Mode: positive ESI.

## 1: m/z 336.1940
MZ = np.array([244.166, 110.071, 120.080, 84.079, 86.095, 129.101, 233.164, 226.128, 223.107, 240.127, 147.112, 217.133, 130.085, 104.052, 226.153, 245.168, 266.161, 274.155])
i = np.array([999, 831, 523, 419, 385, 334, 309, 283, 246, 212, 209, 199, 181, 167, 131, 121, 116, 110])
ion = ["", "C5H8N3+", "C8H10N+", "C5H10N+", "C5H12N+", "C6H13N2O+", "C14H21N2O+ (C3H5NO3 lost)", "", "C11H15N2O3+ (C6H11NO lost)", "", "C6H15N2O2+ (C11H11NO2 lost)", "C13H17N2O+ (C4H9NO3 lost)", "C6H12NO2+", "", "C11H20N3O2+ (C6H6O2 lost)", "", "", "C15H20N3O2+ (C2H6O2 lost)"]
Interpretation: Tentatively Leu-Phe-Gly, CC(C)CC(N)C(=O)NC(Cc1ccccc1)C(=O)NCC(=O)O or a related isomer (C17H25N3O4, [M+H]+). Class: Polypeptides. This scan alone may not settle the call. Observed at 1.9 min.
Ranked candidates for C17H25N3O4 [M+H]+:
  Leu-Phe-Gly, CC(C)CC(N)C(=O)NC(Cc1ccccc1)C(=O)NCC(=O)O: 0.31
  Ile-Phe-Gly, CCC(C)C(N)C(=O)NC(Cc1ccccc1)C(=O)NCC(=O)O: 0.05
  not listed: 0.64

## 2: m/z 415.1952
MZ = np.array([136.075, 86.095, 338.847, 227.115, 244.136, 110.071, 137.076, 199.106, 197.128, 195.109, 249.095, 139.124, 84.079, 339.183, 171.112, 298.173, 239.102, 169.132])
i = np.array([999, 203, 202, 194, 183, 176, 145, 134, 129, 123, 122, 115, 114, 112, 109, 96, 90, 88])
ion = ["C8H10NO+", "C5H12N+", "", "", "", "C5H8N3+", "", "", "", "", "", "C8H15N2+", "C5H10N+", "C19H23N4O2+ (H5NaO3 lost)", "C8H15N2O2+", "", "", ""]
Interpretation: Ion C19H28N4NaO5+, likely [M+Na]+ of C19H28N4O5; structure open. This ion alone may not settle the call. Observed at 1.9 min.

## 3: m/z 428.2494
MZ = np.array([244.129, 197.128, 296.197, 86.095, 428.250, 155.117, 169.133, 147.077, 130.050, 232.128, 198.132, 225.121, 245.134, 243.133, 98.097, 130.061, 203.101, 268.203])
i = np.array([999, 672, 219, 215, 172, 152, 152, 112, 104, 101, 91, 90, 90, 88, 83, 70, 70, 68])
ion = ["C10H18N3O4+ (C9H16N2O2 lost)", "C10H17N2O2+", "C15H26N3O3+ (C4H8N2O3 lost)", "C5H12N+", "C19H34N5O6+ precursor", "C8H15N2O+", "C9H17N2O+", "C5H11N2O3+", "C5H8NO3+", "C9H18N3O4+ (C10H16N2O2 lost)", "", "C11H17N2O3+", "", "C11H19N2O4+ (C8H15N3O2 lost)", "C6H12N+", "C4H8N3O2+", "C8H15N2O4+", "C14H26N3O2+ (C5H8N2O4 lost)"]
Interpretation: Ion C19H34N5O6+, likely [M+H]+ of C19H33N5O6; structure open. Observed at 1.9 min.

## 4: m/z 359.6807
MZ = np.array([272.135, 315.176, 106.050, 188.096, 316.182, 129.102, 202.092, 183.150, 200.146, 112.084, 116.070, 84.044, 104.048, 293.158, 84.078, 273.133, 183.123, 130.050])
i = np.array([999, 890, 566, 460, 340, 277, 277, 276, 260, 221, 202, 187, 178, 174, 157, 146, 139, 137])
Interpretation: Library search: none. No confident formula. By mass alone: 116.070 C5H10NO2+. Observed at 2.0 min.

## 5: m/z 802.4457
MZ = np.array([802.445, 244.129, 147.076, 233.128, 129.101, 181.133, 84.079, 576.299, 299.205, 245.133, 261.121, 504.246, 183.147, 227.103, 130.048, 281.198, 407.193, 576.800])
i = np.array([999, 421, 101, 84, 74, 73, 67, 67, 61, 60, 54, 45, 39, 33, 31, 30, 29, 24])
ion = ["C38H60N9O10+ precursor", "", "C5H11N2O3+", "C13H17N2O2+", "C6H13N2O+", "C10H17N2O+", "C5H10N+", "", "", "", "", "", "", "", "", "", "", ""]
Interpretation: Tentatively CC(NC(=O)C(N)CCCCN)C(=O)NC(C(=O)N1CCCC1C(=O)NC(Cc1ccc(O)cc1)C(=O)N1CCCC1C(=O)NC(CCC(N)=O)C(=O)O)C(C)C or a related isomer (C38H59N9O10, [M+H]+). Observed at 2.0 min.
Ranked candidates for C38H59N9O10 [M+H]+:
  CC(NC(=O)C(N)CCCCN)C(=O)NC(C(=O)N1CCCC1C(=O)NC(Cc1ccc(O)cc1)C(=O)N1CCCC1C(=O)NC(CCC(N)=O)C(=O)O)C(C)C: 0.56
  not listed: 0.44

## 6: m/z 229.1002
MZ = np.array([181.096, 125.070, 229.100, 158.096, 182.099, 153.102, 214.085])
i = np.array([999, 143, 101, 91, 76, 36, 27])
ion = ["C9H13N2O2+ (CH4S lost)", "C6H9N2O+ (C4H8OS lost)", "C10H17N2O2S+ precursor", "", "", "", ""]
Interpretation: Tentatively cyclo(methionylpropyl), CSCCC1NC(=O)C2CCCN2C1=O or a related isomer (C10H16N2O2S, [M+H]+). Observed at 2.1 min.
Ranked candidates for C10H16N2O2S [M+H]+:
  cyclo(methionylpropyl), CSCCC1NC(=O)C2CCCN2C1=O: 0.59
  not listed: 0.41

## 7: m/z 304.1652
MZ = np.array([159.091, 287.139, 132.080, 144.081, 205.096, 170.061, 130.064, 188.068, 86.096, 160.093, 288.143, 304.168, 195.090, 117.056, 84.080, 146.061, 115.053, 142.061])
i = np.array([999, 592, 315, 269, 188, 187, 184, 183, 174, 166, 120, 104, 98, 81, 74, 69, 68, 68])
ion = ["C10H11N2+ (C6H11NO3 lost)", "C16H19N2O3+ (NH3 lost)", "C9H10N+ (C7H12N2O3 lost)", "C10H10N+ (C6H12N2O3 lost)", "C11H13N2O2+ (C5H9NO lost)", "C11H8NO+ (C5H14N2O2 lost)", "C9H8N+ (C7H14N2O3 lost)", "C11H10NO2+ (C5H12N2O lost)", "C5H12N+", "", "", "", "C13H11N2+ (C3H11NO3 lost)", "", "C5H10N+", "", "C9H7+ (C7H15N3O3 lost)", "C5H8N3O2+ (C11H14O lost)"]
Interpretation: Tentatively tryptophylvaline, CC(C)C(NC(=O)C(N)Cc1c[nH]c2ccccc12)C(=O)O or a related isomer (C16H21N3O3, [M+H]+). Class: Carboxylic acids and derivatives. Observed at 2.1 min.
Ranked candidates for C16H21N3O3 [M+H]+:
  tryptophylvaline, CC(C)C(NC(=O)C(N)Cc1c[nH]c2ccccc12)C(=O)O: 0.56
  Val-trp, CC(C)C(N)C(=O)NC(Cc1c[nH]c2ccccc12)C(=O)O: 0.11
  not listed: 0.33

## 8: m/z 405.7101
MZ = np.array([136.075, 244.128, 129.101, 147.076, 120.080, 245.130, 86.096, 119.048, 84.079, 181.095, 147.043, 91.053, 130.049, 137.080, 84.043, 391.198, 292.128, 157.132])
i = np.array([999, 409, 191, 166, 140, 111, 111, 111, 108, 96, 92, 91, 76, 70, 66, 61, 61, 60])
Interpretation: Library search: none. No confident formula. By mass alone: 86.096 C5H12N+, 84.079 C5H10N+. Observed at 2.1 min.

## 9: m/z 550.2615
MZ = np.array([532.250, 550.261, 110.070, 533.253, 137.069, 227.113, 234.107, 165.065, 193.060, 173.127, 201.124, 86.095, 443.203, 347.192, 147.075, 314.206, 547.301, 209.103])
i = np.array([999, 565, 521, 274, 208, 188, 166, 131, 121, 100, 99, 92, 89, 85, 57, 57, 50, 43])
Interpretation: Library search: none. Tentative formulas, best first: C23H40N3O12+ (92% of fragment height). Precursor loses H2O to 532.250. By mass alone: 86.095 C5H12N+. Observed at 2.1 min.

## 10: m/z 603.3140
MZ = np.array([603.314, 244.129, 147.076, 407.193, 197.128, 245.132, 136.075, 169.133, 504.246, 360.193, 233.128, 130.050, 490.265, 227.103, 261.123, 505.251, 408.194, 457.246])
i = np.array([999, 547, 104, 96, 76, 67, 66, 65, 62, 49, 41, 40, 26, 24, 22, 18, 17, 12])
ion = ["C29H43N6O8+ precursor", "C10H18N3O4+", "C5H11N2O3+", "", "C10H17N2O2+", "", "C8H10NO+", "C9H17N2O+", "", "", "C13H17N2O2+", "C5H8NO3+", "C24H36N5O6+ (C5H7NO2 lost)", "", "C14H17N2O3+", "", "", ""]
Interpretation: [M+H]+ of C29H42N6O8; probably CC(C)C(N)C(=O)N1CCCC1C(=O)NC(Cc1ccc(O)cc1)C(=O)N1CCCC1C(=O)NC(CCC(N)=O)C(=O)O or a near isomer. Class: Polypeptides. Observed at 2.1 min.
Ranked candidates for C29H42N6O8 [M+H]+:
  CC(C)C(N)C(=O)N1CCCC1C(=O)NC(Cc1ccc(O)cc1)C(=O)N1CCCC1C(=O)NC(CCC(N)=O)C(=O)O: 0.77
  not listed: 0.23

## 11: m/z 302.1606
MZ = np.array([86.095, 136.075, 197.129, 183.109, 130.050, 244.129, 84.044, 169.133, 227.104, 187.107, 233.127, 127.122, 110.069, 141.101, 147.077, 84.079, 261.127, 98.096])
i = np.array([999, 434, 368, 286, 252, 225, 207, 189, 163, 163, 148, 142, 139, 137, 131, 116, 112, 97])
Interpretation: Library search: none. Tentative formulas, best first: C15H20N5O2+ (93% of fragment height). By mass alone: 127.122 C7H15N2+, 98.096 C6H12N+, 86.095 C5H12N+, 84.079 C5H10N+. Often a marker: 86.095 (leucine or isoleucine immonium); isomers are possible. Observed at 2.1 min.

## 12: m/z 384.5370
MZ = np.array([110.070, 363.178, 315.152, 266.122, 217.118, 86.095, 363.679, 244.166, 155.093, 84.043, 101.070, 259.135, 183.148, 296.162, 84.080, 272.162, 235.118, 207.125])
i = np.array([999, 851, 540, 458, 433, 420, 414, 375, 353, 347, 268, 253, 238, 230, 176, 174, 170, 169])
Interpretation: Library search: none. No confident formula. By mass alone: 101.070 C4H9N2O+, 86.095 C5H12N+, 84.080 C5H10N+. Often a marker: 86.095 (leucine or isoleucine immonium), 84.080 (lysine or pipecolate immonium); isomers are possible. Observed at 2.2 min.

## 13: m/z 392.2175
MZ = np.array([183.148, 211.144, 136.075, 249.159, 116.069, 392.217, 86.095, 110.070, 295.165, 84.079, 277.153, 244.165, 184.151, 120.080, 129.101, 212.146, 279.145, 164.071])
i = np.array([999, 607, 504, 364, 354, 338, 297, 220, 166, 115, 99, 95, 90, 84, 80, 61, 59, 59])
ion = ["C10H19N2O+", "C11H19N2O2+ (C9H11NO3 lost)", "C8H10NO+", "C14H21N2O2+ (C6H9NO3 lost)", "C5H10NO2+", "C20H30N3O5+ precursor", "C5H12N+", "C5H8N3+", "C15H23N2O4+ (C5H7NO lost)", "C5H10N+", "C15H21N2O3+ (C5H9NO2 lost)", "C11H22N3O3+ (C9H8O2 lost)", "", "C8H10N+", "C6H13N2O+", "", "", "C9H10NO2+"]
Interpretation: Tentatively Pro-Leu-Tyr, CC(C)CC(NC(=O)C1CCCN1)C(=O)NC(Cc1ccc(O)cc1)C(=O)O or a related isomer (C20H29N3O5, [M+H]+). Observed at 2.2 min.
Ranked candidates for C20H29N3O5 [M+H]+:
  Pro-Leu-Tyr, CC(C)CC(NC(=O)C1CCCN1)C(=O)NC(Cc1ccc(O)cc1)C(=O)O: 0.13
  Pro-Ile-Tyr, CCC(C)C(NC(=O)C1CCCN1)C(=O)NC(Cc1ccc(O)cc1)C(=O)O: 0.07
  not listed: 0.80

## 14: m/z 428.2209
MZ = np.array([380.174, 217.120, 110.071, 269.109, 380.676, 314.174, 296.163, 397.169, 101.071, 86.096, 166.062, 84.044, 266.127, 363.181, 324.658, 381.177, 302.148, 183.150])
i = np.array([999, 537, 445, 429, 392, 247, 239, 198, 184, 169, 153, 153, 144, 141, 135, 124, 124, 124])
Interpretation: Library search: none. No confident formula. By mass alone: 101.071 C4H9N2O+, 86.096 C5H12N+. Often a marker: 86.096 (leucine or isoleucine immonium); isomers are possible. Observed at 2.2 min.

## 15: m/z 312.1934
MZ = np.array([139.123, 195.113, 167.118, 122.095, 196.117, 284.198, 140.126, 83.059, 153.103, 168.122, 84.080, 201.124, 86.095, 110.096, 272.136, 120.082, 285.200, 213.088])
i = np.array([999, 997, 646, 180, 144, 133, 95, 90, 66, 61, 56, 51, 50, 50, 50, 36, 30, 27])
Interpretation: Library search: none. No confident formula. Precursor loses CO to 284.198. By mass alone: 153.103 C8H13N2O+, 139.123 C8H15N2+, 86.095 C5H12N+, 84.080 C5H10N+. Observed at 2.2 min.

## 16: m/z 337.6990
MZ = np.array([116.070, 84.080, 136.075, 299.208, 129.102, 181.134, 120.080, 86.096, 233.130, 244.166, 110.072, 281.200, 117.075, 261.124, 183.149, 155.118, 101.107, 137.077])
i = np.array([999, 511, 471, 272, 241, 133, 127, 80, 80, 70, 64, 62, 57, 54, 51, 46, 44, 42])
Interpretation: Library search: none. No confident formula. By mass alone: 120.080 C8H10N+, 116.070 C5H10NO2+, 86.096 C5H12N+, 84.080 C5H10N+. Often a marker: 84.080 (lysine or pipecolate immonium); isomers are possible. Observed at 2.2 min.

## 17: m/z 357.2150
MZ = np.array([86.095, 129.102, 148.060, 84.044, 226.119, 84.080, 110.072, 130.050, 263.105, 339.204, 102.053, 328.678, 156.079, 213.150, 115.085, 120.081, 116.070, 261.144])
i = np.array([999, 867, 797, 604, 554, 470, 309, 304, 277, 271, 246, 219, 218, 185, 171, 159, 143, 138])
ion = ["C5H12N+", "C6H13N2O+", "C5H10NO4+", "C4H6NO+", "C10H16N3O3+ (C6H13NO2 lost)", "C5H10N+", "C5H8N3+", "C5H8NO3+", "", "C16H27N4O4+ (H2O lost)", "", "", "C11H10N+", "", "C5H11N2O+", "C8H10N+", "C5H10NO2+", "C11H21N2O5+ (C5H8N2 lost)"]
Interpretation: Ion C16H29N4O5+, likely [M+H]+ of C16H28N4O5; structure open. Observed at 2.2 min.

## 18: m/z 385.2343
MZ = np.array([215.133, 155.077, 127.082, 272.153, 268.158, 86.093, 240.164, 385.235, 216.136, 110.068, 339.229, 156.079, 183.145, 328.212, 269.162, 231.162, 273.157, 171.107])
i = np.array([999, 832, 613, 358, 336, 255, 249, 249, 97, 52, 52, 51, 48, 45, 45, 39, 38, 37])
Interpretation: Best ion formula, uncertain: C19H33N2O6+. This spectrum alone may not be enough to confirm it. Some main peaks are unassigned, so the spectrum may be mixed. Observed at 2.2 min.

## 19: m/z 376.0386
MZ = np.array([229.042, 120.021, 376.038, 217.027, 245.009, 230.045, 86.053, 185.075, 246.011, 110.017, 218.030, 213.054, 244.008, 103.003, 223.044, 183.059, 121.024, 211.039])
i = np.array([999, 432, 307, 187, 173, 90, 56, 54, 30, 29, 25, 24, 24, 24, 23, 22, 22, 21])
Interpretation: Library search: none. Tentative formulas, best first: C16H11FN3O5S+ (100% of fragment height). Observed at 2.6 min.

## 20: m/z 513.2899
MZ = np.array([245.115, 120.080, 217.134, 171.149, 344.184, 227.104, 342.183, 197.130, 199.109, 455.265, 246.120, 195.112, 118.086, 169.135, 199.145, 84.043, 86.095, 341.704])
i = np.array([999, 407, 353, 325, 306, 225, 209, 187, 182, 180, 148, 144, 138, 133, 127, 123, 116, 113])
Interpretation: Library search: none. No confident formula. By mass alone: 120.080 C8H10N+, 118.086 C5H12NO2+, 86.095 C5H12N+. Often a marker: 120.080 (phenylalanine immonium); isomers are possible. Observed at 2.7 min.

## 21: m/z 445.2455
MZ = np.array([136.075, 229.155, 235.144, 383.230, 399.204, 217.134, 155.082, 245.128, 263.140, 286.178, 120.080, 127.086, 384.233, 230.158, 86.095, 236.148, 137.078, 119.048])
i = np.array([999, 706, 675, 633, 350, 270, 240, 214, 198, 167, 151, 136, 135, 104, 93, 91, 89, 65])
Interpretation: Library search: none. Tentative formulas, best first: C23H33N4O5+ (97% of fragment height). Precursor loses C2H6O to 399.204. By mass alone: 86.095 C5H12N+. Observed at 2.8 min.

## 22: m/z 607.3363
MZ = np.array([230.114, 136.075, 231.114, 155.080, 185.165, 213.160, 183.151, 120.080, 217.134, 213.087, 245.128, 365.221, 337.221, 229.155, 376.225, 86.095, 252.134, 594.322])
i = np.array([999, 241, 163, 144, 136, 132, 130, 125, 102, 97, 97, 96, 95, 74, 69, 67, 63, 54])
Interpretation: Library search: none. No confident formula. By mass alone: 120.080 C8H10N+, 86.095 C5H12N+. Observed at 2.8 min.

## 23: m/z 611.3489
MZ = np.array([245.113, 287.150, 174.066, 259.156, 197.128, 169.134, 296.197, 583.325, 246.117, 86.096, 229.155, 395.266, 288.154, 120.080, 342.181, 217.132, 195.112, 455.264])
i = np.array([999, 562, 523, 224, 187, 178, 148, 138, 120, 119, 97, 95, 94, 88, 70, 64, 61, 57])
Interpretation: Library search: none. No confident formula. By mass alone: 86.096 C5H12N+. Observed at 2.8 min.

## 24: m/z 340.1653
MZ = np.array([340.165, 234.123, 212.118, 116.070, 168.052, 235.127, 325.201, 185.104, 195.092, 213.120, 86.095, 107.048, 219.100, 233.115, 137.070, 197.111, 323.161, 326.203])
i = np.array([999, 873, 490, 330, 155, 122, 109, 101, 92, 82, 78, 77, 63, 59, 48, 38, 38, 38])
ion = ["C19H22N3O3+ precursor", "C12H16N3O2+ (C7H6O lost)", "C13H14N3+ (C6H8O3 lost)", "C5H10NO2+", "", "", "", "", "C13H11N2+ (C6H11NO3 lost)", "", "C5H12N+", "C7H7O+", "C13H15O3+ (C6H7N3 lost)", "C14H17O3+ (C5H5N3 lost)", "C7H9N2O+", "", "", ""]
Interpretation: Ion C19H22N3O3+, likely [M+H]+ of C19H21N3O3; structure open. This scan alone may not settle the call. Observed at 2.8 min.

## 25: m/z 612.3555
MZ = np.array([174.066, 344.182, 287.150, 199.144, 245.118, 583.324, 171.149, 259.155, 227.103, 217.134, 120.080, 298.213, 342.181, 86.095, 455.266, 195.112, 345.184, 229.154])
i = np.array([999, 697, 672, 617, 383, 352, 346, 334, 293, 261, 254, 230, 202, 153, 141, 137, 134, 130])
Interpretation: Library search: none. No confident formula. By mass alone: 86.095 C5H12N+. Often a marker: 86.095 (leucine or isoleucine immonium); isomers are possible. Observed at 2.8 min.

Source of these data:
Source: Enterococcus durans
MS platform: maXis 4G
Study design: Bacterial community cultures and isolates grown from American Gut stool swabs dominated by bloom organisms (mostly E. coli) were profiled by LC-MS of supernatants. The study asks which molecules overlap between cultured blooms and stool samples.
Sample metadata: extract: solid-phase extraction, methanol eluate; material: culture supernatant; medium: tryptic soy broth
Data set: AMG Bloom Attack
Accession: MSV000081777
